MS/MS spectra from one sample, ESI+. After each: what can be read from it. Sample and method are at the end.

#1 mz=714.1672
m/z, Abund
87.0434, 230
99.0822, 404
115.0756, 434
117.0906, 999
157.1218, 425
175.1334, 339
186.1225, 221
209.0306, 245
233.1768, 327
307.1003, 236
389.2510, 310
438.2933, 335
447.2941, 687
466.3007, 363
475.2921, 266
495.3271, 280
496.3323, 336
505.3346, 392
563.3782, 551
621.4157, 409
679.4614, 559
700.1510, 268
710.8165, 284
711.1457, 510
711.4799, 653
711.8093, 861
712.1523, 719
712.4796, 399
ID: Low-mass fragments fit 99.0822 C6H11O+, 87.0434 C4H7O2+. Retention time: 12.1 min.

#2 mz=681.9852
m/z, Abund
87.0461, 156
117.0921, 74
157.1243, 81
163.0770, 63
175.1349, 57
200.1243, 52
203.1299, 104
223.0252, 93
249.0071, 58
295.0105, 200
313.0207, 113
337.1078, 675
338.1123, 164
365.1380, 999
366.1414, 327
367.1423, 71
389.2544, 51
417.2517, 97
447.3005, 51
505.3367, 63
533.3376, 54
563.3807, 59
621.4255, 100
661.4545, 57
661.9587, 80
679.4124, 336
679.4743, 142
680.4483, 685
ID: Low-mass fragments fit 157.1243 C9H17O2+, 87.0461 C4H7O2+. Retention time: 9.2 min.

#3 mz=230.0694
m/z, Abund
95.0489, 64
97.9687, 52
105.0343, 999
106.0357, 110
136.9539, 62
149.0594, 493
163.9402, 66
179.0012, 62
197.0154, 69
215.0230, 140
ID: Ranked ion formulas (unconfirmed): C8H13N3O3P+ (59% of fragment height). Retention time: 0.2 min.

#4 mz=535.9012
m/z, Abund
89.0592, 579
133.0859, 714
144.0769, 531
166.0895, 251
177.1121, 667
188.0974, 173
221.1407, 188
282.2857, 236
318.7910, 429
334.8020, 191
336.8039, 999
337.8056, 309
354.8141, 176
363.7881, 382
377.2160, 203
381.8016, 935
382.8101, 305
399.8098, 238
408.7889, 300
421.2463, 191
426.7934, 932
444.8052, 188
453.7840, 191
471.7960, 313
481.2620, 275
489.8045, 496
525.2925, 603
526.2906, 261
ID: Reads as inorganic or metal-containing ion. Retention time: 10.4 min.

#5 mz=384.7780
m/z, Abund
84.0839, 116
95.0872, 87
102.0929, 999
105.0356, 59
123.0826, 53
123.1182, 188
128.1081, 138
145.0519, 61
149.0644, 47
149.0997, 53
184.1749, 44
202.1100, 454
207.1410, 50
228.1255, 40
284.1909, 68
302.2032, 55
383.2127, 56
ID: Low-mass fragments fit 123.1182 C9H15+, 123.0826 C8H11O+, 95.0872 C7H11+. Retention time: 2.8 min.

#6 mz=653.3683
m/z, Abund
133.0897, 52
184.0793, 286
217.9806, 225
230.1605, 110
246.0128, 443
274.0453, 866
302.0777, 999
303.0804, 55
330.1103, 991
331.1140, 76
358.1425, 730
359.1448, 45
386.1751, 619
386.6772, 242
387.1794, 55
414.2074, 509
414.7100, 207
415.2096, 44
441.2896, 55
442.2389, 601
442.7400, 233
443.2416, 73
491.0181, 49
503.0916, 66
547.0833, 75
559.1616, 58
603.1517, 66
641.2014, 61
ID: Unassigned. Retention time: 7.5 min.

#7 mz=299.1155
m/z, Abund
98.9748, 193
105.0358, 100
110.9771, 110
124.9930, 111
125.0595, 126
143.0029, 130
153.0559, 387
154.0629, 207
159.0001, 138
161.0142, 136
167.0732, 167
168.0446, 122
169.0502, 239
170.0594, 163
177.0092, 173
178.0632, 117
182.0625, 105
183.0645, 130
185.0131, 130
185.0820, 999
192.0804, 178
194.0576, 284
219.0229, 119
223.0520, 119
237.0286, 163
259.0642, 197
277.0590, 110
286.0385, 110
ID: Best ion formula, uncertain: C14H19O7+. Possibly formed in the source. Retention time: 2.5 min.
Fragment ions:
- 125.0595 C7H9O2+
- 153.0559 C8H9O3+
- 169.0502 C8H9O4+
- 183.0645 C9H11O4+
- 185.0820 C9H13O4+

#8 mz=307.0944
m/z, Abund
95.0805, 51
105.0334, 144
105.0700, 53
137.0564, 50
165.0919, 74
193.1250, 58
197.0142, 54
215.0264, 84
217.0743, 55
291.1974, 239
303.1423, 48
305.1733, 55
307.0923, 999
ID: Composition C17H16NaO4+; not identified further. This ion alone may not settle the call. Retention time: 5.6 min.

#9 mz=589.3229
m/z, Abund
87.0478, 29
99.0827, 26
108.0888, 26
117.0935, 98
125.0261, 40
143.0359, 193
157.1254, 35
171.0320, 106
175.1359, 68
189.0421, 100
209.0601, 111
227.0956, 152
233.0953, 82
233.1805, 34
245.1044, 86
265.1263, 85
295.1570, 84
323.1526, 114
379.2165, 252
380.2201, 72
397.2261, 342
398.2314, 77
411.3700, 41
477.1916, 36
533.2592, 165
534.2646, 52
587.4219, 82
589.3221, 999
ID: Neutral losses: C4H8 to 533.2592. Retention time: 8.4 min.

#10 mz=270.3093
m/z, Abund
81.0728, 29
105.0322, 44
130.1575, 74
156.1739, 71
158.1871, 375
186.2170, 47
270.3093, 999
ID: Not annotated. Retention time: 6.4 min.

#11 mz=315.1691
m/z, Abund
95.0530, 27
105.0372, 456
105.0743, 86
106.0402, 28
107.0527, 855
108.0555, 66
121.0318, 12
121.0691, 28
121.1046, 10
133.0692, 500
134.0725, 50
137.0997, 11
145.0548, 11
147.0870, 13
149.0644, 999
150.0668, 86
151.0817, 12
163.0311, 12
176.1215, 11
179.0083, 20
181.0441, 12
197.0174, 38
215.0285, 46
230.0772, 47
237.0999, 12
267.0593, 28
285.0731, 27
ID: Best ion formula, uncertain: C18H23N2O3+. This ion alone may not settle the call. Some main peaks are unassigned, so the spectrum may be mixed. Retention time: 3.7 min.

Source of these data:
Organism: Homo sapiens
MS platform: maXis
Preparation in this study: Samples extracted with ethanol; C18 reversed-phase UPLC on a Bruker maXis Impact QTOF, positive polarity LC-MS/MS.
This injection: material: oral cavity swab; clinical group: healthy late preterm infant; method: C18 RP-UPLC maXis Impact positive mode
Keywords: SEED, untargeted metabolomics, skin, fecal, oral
